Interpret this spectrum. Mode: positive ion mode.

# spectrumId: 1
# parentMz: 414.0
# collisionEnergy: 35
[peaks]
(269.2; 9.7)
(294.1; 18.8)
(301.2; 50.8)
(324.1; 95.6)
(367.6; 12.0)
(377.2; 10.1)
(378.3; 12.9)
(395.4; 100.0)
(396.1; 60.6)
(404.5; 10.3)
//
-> Tentative composition C12H23Cl3NO8+. This spectrum alone may not be enough to confirm it. Observed at 51.3 min.

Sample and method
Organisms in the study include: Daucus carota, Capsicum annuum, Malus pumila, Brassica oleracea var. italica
MS platform: LTQ-FT (Thermo Fisher Scientific)
This injection: organism: Vitis sp.; isolate: KDRI2022_SE62_KP007; tissue: flesh of fruit
Title: LC-MS analysis of 15 vegetables and fruits
